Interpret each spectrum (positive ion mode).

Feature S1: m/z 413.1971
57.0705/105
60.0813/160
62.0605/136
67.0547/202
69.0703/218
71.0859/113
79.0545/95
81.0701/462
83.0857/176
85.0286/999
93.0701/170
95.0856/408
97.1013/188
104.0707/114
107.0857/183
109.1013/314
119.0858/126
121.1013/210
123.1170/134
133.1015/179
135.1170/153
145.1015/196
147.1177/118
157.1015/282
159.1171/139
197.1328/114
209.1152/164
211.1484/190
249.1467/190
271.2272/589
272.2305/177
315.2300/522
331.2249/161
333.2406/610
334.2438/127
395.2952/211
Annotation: Ion C19H34NaO6S+, likely [M+Na]+ of C19H34O6S; structure open. Retention time: 259 s.
Peak formulas, by exact mass: m/z 57.0705 C4H9+ | m/z 67.0547 C5H7+ | m/z 69.0703 C5H9+ | m/z 71.0859 C5H11+ | m/z 79.0545 C6H7+ | m/z 81.0701 C6H9+ | m/z 83.0857 C6H11+ | m/z 85.0286 C4H5O2+ | m/z 93.0701 C7H9+ | m/z 95.0856 C7H11+ | m/z 97.1013 C7H13+ | m/z 107.0857 C8H11+ | m/z 109.1013 C8H13+ | m/z 119.0858 C9H11+ | m/z 123.1170 C9H15+ | m/z 133.1015 C10H13+ | m/z 135.1170 C10H15+ | m/z 145.1015 C11H13+ | m/z 147.1177 C11H15+ | m/z 157.1015 C12H13+ | m/z 159.1171 C12H15+ | m/z 209.1152 C10H18NaO3+ | m/z 211.1484 C16H19+ | m/z 249.1467 C13H22NaO3+ | m/z 271.2272 C16H31O3+ | m/z 315.2300 C19H32NaO2+ | m/z 331.2249 C19H32NaO3+ | m/z 333.2406 C19H34NaO3+

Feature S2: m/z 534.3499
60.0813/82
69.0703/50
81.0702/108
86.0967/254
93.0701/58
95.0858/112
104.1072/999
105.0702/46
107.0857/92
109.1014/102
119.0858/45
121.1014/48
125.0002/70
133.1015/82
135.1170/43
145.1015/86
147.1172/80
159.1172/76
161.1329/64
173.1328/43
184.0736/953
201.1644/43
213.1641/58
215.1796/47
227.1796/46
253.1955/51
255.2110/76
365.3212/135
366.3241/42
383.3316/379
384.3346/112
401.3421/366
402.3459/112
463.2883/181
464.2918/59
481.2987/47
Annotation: Small ions: 161.1329 C12H17+, 159.1172 C12H15+, 147.1172 C11H15+, 145.1015 C11H13+, 133.1015 C10H13+, 109.1014 C8H13+, 107.0857 C8H11+, 104.1072 C5H14NO+, 95.0858 C7H11+, 93.0701 C7H9+, 86.0967 C5H12N+, 81.0702 C6H9+, 69.0703 C5H9+, 60.0813 C3H10N+. Often a marker: 104.1072 (choline); isomers are possible. Retention time: 259 s.

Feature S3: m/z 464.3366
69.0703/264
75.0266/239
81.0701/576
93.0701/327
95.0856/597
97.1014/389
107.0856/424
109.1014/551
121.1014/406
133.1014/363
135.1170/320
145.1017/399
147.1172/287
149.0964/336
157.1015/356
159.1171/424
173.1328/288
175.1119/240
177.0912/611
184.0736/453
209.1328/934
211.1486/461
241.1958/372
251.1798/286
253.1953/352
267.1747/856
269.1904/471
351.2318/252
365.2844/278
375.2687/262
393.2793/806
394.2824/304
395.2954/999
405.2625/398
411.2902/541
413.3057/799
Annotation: Neutral losses: C3H9N to 405.2625. Small ions: 173.1328 C13H17+, 159.1171 C12H15+, 157.1015 C12H13+, 149.0964 C10H13O+, 147.1172 C11H15+, 145.1017 C11H13+, 135.1170 C10H15+, 133.1014 C10H13+, 109.1014 C8H13+, 107.0856 C8H11+, 97.1014 C7H13+, 95.0856 C7H11+, 93.0701 C7H9+, 81.0701 C6H9+, 69.0703 C5H9+. Candidate ion formulas, none certain: C27H46NO5+, score 0.28. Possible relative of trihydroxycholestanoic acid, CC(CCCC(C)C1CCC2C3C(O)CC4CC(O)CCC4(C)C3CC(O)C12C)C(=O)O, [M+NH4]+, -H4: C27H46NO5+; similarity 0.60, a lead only. Retention time: 260 s.

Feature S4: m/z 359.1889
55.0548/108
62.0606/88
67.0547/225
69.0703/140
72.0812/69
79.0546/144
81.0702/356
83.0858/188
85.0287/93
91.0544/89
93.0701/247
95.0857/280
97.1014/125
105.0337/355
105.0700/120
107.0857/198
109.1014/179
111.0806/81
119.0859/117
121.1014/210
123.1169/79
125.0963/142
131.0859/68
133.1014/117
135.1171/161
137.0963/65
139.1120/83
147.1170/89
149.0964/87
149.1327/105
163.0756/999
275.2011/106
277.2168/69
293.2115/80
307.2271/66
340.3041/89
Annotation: Small ions: 149.1327 C11H17+, 149.0964 C10H13O+, 147.1170 C11H15+, 139.1120 C9H15O+, 137.0963 C9H13O+, 135.1171 C10H15+, 133.1014 C10H13+, 131.0859 C10H11+, 125.0963 C8H13O+, 123.1169 C9H15+, 119.0859 C9H11+, 111.0806 C7H11O+, 109.1014 C8H13+, 107.0857 C8H11+, 105.0700 C8H9+, 97.1014 C7H13+, 95.0857 C7H11+, 93.0701 C7H9+, 91.0544 C7H7+, 85.0287 C4H5O2+, 83.0858 C6H11+, 81.0702 C6H9+, 79.0546 C6H7+, 72.0812 C4H10N+, 69.0703 C5H9+, 67.0547 C5H7+, 62.0606 C2H8NO+. Candidate ion formulas, none certain: C18H31O5S+, score 0.32; C21H28ClN2O+, score 0.22. Retention time: 260 s.

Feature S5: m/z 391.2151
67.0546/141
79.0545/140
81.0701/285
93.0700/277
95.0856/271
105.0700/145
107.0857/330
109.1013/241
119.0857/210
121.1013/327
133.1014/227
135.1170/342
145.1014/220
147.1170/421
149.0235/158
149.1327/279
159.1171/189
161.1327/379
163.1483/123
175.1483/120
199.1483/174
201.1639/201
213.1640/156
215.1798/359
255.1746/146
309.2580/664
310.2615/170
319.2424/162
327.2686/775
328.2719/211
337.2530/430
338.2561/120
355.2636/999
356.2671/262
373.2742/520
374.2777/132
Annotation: Tentative composition C19H35O6S+. This ion alone may not settle the call. Retention time: 260 s.
Peak formulas, by exact mass: m/z 67.0546 C5H7+ | m/z 79.0545 C6H7+ | m/z 81.0701 C6H9+ | m/z 93.0700 C7H9+ | m/z 95.0856 C7H11+ | m/z 105.0700 C8H9+ | m/z 107.0857 C8H11+ | m/z 109.1013 C8H13+ | m/z 119.0857 C9H11+ | m/z 133.1014 C10H13+ | m/z 135.1170 C10H15+ | m/z 145.1014 C11H13+ | m/z 147.1170 C11H15+ | m/z 149.0235 C8H5O3+ | m/z 149.1327 C11H17+ | m/z 159.1171 C12H15+ | m/z 161.1327 C12H17+ | m/z 163.1483 C12H19+ | m/z 175.1483 C13H19+ | m/z 199.1483 C15H19+ | m/z 201.1639 C15H21+ | m/z 213.1640 C16H21+ | m/z 215.1798 C16H23+ | m/z 255.1746 C18H23O+

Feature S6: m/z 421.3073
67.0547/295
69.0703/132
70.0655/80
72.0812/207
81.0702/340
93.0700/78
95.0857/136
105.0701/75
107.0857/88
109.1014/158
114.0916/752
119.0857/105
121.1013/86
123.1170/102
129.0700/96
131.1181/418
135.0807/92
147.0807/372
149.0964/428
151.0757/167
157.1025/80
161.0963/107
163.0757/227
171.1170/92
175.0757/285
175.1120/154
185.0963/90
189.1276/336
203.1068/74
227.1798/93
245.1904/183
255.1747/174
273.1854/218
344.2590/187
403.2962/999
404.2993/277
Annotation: Ion C24H41N2O4+, likely [M+H]+ of C24H40N2O4; structure open. Retention time: 261 s.
Peak formulas, by exact mass: m/z 67.0547 C5H7+ | m/z 69.0703 C5H9+ | m/z 70.0655 C4H8N+ | m/z 72.0812 C4H10N+ | m/z 81.0702 C6H9+ | m/z 93.0700 C7H9+ | m/z 95.0857 C7H11+ | m/z 105.0701 C8H9+ | m/z 107.0857 C8H11+ | m/z 109.1014 C8H13+ | m/z 114.0916 C6H12NO+ | m/z 119.0857 C9H11+ | m/z 123.1170 C9H15+ | m/z 129.0700 C10H9+ | m/z 131.1181 C6H15N2O+ | m/z 135.0807 C9H11O+ | m/z 147.0807 C10H11O+ | m/z 149.0964 C10H13O+ | m/z 151.0757 C9H11O2+ | m/z 161.0963 C11H13O+ | m/z 163.0757 C10H11O2+ | m/z 171.1170 C13H15+ | m/z 175.0757 C11H11O2+ | m/z 175.1120 C12H15O+ | m/z 185.0963 C13H13O+ | m/z 189.1276 C13H17O+ | m/z 203.1068 C13H15O2+ | m/z 227.1798 C17H23+ | m/z 245.1904 C17H25O+ | m/z 273.1854 C18H25O2+ | m/z 344.2590 C22H34NO2+ | m/z 403.2962 C24H39N2O3+

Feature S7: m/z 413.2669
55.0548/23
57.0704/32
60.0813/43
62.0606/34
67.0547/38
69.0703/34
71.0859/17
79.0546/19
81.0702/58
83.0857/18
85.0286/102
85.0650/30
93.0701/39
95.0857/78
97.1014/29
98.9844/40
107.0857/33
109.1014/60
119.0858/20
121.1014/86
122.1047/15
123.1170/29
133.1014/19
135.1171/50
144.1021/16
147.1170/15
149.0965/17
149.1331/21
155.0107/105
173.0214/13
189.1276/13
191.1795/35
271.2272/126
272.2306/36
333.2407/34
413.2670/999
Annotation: Tentative composition C24H38NaO4+. A better scan would help confirm this. Retention time: 262 s.
Peak formulas, by exact mass: m/z 55.0548 C4H7+ | m/z 57.0704 C4H9+ | m/z 67.0547 C5H7+ | m/z 69.0703 C5H9+ | m/z 71.0859 C5H11+ | m/z 79.0546 C6H7+ | m/z 81.0702 C6H9+ | m/z 83.0857 C6H11+ | m/z 85.0286 C4H5O2+ | m/z 85.0650 C5H9O+ | m/z 93.0701 C7H9+ | m/z 95.0857 C7H11+ | m/z 97.1014 C7H13+ | m/z 107.0857 C8H11+ | m/z 109.1014 C8H13+ | m/z 119.0858 C9H11+ | m/z 123.1170 C9H15+ | m/z 133.1014 C10H13+ | m/z 135.1171 C10H15+ | m/z 147.1170 C11H15+ | m/z 149.0965 C10H13O+ | m/z 149.1331 C11H17+ | m/z 173.0214 C8H6NaO3+ | m/z 189.1276 C13H17O+ | m/z 191.1795 C14H23+ | m/z 271.2272 C16H31O3+ | m/z 333.2407 C19H34NaO3+ | m/z 413.2670 precursor
Chance of each structure for C24H38O4 [M+Na]+: 3a,7k-chenodeoxy-cholic-acid, CC(CCC(=O)O)C1CCC2C3C(=O)CC4CC(O)CCC4(C)C3CCC12C 0.08 | 12alpha-hydroxy-3-oxo-5beta-cholan-24-oate, CC(CCC(=O)O)C1CCC2C3CCC4CC(=O)CCC4(C)C3CC(O)C12C 0.04 | none of these 0.88

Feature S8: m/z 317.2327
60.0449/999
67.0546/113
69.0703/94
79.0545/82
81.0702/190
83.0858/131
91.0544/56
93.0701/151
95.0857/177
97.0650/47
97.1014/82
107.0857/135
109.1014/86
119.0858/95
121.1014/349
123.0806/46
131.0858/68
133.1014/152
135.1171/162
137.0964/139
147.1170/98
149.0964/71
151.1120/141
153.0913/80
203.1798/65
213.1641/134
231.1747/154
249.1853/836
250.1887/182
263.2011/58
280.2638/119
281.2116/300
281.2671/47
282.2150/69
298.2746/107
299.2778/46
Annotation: Ion C17H33O5+, likely [M+H]+ of C17H32O5; structure open. Retention time: 262 s.
Peak formulas, by exact mass: m/z 67.0546 C5H7+ | m/z 69.0703 C5H9+ | m/z 79.0545 C6H7+ | m/z 81.0702 C6H9+ | m/z 83.0858 C6H11+ | m/z 91.0544 C7H7+ | m/z 93.0701 C7H9+ | m/z 95.0857 C7H11+ | m/z 97.0650 C6H9O+ | m/z 97.1014 C7H13+ | m/z 107.0857 C8H11+ | m/z 109.1014 C8H13+ | m/z 119.0858 C9H11+ | m/z 123.0806 C8H11O+ | m/z 131.0858 C10H11+ | m/z 133.1014 C10H13+ | m/z 135.1171 C10H15+ | m/z 137.0964 C9H13O+ | m/z 147.1170 C11H15+ | m/z 149.0964 C10H13O+ | m/z 151.1120 C10H15O+ | m/z 153.0913 C9H13O2+ | m/z 203.1798 C15H23+ | m/z 213.1641 C16H21+ | m/z 231.1747 C16H23O+ | m/z 249.1853 C16H25O2+ | m/z 263.2011 C17H27O2+ | m/z 281.2116 C17H29O3+

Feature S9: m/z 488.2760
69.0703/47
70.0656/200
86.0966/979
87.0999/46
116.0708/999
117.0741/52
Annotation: Tentative composition C26H38N3O6+. Likely class: Carboxylic acids and derivatives. Retention time: 262 s.
Peak formulas, by exact mass: m/z 69.0703 C5H9+ | m/z 70.0656 C4H8N+ | m/z 86.0966 C5H12N+ | m/z 116.0708 C5H10NO2+

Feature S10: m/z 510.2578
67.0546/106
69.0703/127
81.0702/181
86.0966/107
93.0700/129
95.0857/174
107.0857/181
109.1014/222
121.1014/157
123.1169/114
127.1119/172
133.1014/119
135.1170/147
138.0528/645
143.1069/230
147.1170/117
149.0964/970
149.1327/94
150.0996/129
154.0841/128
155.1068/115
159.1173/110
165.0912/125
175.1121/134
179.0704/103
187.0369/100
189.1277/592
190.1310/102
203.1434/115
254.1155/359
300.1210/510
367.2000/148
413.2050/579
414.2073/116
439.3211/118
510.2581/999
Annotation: Ion C26H37N3NaO6+, likely [M+Na]+ of C26H37N3O6; structure open. A better scan would help confirm this. Retention time: 263 s.
Peak formulas, by exact mass: m/z 67.0546 C5H7+ | m/z 69.0703 C5H9+ | m/z 81.0702 C6H9+ | m/z 86.0966 C5H12N+ | m/z 93.0700 C7H9+ | m/z 95.0857 C7H11+ | m/z 107.0857 C8H11+ | m/z 109.1014 C8H13+ | m/z 123.1169 C9H15+ | m/z 127.1119 C8H15O+ | m/z 133.1014 C10H13+ | m/z 135.1170 C10H15+ | m/z 138.0528 C5H9NNaO2+ | m/z 143.1069 C8H15O2+ | m/z 147.1170 C11H15+ | m/z 149.0964 C10H13O+ | m/z 149.1327 C11H17+ | m/z 154.0841 C6H13NNaO2+ | m/z 155.1068 C9H15O2+ | m/z 159.1173 C12H15+ | m/z 165.0912 C10H13O2+ | m/z 175.1121 C12H15O+ | m/z 179.0704 C10H11O3+ | m/z 187.0369 C9H8NaO3+ | m/z 189.1277 C13H17O+ | m/z 203.1434 C14H19O+ | m/z 254.1155 C14H17NNaO2+ | m/z 300.1210 C15H19NNaO4+ | m/z 367.2000 C20H28N2NaO3+ | m/z 413.2050 C21H30N2NaO5+ | m/z 510.2581 precursor

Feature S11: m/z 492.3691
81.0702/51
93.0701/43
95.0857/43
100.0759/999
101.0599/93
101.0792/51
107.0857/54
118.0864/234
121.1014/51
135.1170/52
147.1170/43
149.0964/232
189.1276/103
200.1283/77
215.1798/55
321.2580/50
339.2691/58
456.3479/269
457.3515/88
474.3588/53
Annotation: [M+H]+ of C29H49NO5; probably Val-DCA, CC(C)C(NC(=O)CCC(C)C1CCC2C3CCC4CC(O)CCC4(C)C3CC(O)C12C)C(=O)O or a near isomer. Likely class: Steroids and steroid derivatives. Retention time: 264 s.
Peak formulas, by exact mass: m/z 81.0702 C6H9+ | m/z 93.0701 C7H9+ | m/z 95.0857 C7H11+ | m/z 100.0759 C5H10NO+ | m/z 101.0599 C5H9O2+ | m/z 107.0857 C8H11+ | m/z 118.0864 C5H12NO2+ | m/z 135.1170 C10H15+ | m/z 147.1170 C11H15+ | m/z 149.0964 C10H13O+ | m/z 189.1276 C13H17O+ | m/z 200.1283 C10H18NO3+ | m/z 215.1798 C16H23+ | m/z 456.3479 C29H46NO3+ | m/z 474.3588 C29H48NO4+

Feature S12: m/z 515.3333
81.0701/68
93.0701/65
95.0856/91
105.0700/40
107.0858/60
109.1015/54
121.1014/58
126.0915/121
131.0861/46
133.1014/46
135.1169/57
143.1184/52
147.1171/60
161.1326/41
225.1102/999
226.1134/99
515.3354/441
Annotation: Small ions: 147.1171 C11H15+, 143.1184 C7H15N2O+, 135.1169 C10H15+, 126.0915 C7H12NO+, 109.1015 C8H13+, 107.0858 C8H11+, 95.0856 C7H11+, 93.0701 C7H9+, 81.0701 C6H9+. Retention time: 264 s.

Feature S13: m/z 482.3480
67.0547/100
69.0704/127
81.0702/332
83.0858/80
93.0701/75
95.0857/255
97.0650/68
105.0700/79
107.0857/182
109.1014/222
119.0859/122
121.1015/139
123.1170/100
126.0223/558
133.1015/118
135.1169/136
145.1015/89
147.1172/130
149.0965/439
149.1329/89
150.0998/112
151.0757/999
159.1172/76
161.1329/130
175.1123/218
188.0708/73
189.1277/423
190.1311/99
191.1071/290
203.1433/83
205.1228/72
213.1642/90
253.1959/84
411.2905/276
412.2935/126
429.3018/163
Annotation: Ion C27H48NO6+, likely [M+NH4]+ of C27H44O6; structure open. Retention time: 264 s.
Peak formulas, by exact mass: m/z 67.0547 C5H7+ | m/z 69.0704 C5H9+ | m/z 81.0702 C6H9+ | m/z 83.0858 C6H11+ | m/z 93.0701 C7H9+ | m/z 95.0857 C7H11+ | m/z 97.0650 C6H9O+ | m/z 105.0700 C8H9+ | m/z 107.0857 C8H11+ | m/z 109.1014 C8H13+ | m/z 119.0859 C9H11+ | m/z 123.1170 C9H15+ | m/z 133.1015 C10H13+ | m/z 135.1169 C10H15+ | m/z 145.1015 C11H13+ | m/z 147.1172 C11H15+ | m/z 149.0965 C10H13O+ | m/z 149.1329 C11H17+ | m/z 151.0757 C9H11O2+ | m/z 159.1172 C12H15+ | m/z 161.1329 C12H17+ | m/z 175.1123 C12H15O+ | m/z 188.0708 C11H10NO2+ | m/z 189.1277 C13H17O+ | m/z 191.1071 C12H15O2+ | m/z 203.1433 C14H19O+ | m/z 205.1228 C13H17O2+ | m/z 213.1642 C16H21+ | m/z 253.1959 C19H25+ | m/z 411.2905 C27H39O3+ | m/z 429.3018 C27H41O4+

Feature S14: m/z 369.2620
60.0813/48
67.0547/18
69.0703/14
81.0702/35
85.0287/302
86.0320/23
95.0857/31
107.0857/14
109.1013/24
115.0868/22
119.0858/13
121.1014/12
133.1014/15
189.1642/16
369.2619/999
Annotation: Tentative composition C19H38NaO5+. Retention time: 264 s.
Peak formulas, by exact mass: m/z 67.0547 C5H7+ | m/z 69.0703 C5H9+ | m/z 81.0702 C6H9+ | m/z 85.0287 C4H5O2+ | m/z 95.0857 C7H11+ | m/z 107.0857 C8H11+ | m/z 109.1013 C8H13+ | m/z 119.0858 C9H11+ | m/z 133.1014 C10H13+ | m/z 189.1642 C14H21+ | m/z 369.2619 precursor

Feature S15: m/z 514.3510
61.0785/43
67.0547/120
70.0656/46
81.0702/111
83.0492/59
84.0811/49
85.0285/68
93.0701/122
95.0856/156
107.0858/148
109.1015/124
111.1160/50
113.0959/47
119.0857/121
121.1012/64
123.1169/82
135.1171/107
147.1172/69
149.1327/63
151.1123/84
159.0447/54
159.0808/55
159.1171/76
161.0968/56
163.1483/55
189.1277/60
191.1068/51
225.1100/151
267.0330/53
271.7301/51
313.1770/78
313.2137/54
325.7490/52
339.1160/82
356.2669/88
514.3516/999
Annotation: Tentative composition C29H49NNaO5+. This ion alone may not settle the call. Retention time: 265 s.
Peak formulas, by exact mass: m/z 67.0547 C5H7+ | m/z 70.0656 C4H8N+ | m/z 81.0702 C6H9+ | m/z 83.0492 C5H7O+ | m/z 84.0811 C5H10N+ | m/z 85.0285 C4H5O2+ | m/z 93.0701 C7H9+ | m/z 95.0856 C7H11+ | m/z 107.0858 C8H11+ | m/z 109.1015 C8H13+ | m/z 111.1160 C8H15+ | m/z 113.0959 C7H13O+ | m/z 119.0857 C9H11+ | m/z 123.1169 C9H15+ | m/z 135.1171 C10H15+ | m/z 147.1172 C11H15+ | m/z 149.1327 C11H17+ | m/z 151.1123 C10H15O+ | m/z 159.0447 C10H7O2+ | m/z 159.0808 C11H11O+ | m/z 159.1171 C12H15+ | m/z 161.0968 C11H13O+ | m/z 163.1483 C12H19+ | m/z 189.1277 C13H17O+ | m/z 191.1068 C12H15O2+ | m/z 225.1100 C10H18NaO4+ | m/z 313.1770 C18H26NaO3+ | m/z 313.2137 C19H30NaO2+ | m/z 514.3516 precursor

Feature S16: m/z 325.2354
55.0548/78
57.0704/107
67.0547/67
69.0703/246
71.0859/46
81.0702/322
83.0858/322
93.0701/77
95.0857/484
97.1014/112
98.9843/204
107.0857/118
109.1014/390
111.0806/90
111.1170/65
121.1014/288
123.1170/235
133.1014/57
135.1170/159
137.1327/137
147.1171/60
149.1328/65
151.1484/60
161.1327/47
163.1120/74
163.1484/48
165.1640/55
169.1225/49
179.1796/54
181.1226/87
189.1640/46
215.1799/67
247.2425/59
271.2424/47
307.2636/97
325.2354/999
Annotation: Tentative composition C17H34NaO4+. Retention time: 266 s.
Peak formulas, by exact mass: m/z 55.0548 C4H7+ | m/z 57.0704 C4H9+ | m/z 67.0547 C5H7+ | m/z 69.0703 C5H9+ | m/z 71.0859 C5H11+ | m/z 81.0702 C6H9+ | m/z 83.0858 C6H11+ | m/z 93.0701 C7H9+ | m/z 95.0857 C7H11+ | m/z 97.1014 C7H13+ | m/z 107.0857 C8H11+ | m/z 109.1014 C8H13+ | m/z 111.0806 C7H11O+ | m/z 111.1170 C8H15+ | m/z 123.1170 C9H15+ | m/z 133.1014 C10H13+ | m/z 135.1170 C10H15+ | m/z 137.1327 C10H17+ | m/z 147.1171 C11H15+ | m/z 149.1328 C11H17+ | m/z 151.1484 C11H19+ | m/z 161.1327 C12H17+ | m/z 163.1120 C11H15O+ | m/z 163.1484 C12H19+ | m/z 165.1640 C12H21+ | m/z 169.1225 C10H17O2+ | m/z 179.1796 C13H23+ | m/z 189.1640 C14H21+ | m/z 215.1799 C16H23+ | m/z 325.2354 precursor

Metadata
Sample origin: Mus musculus
Instrument: Q Exactive
Material: feces
Method: C18 positive mode DDA Q Exactive
Title: Maternal Infant Mouse Antibiotics
Repository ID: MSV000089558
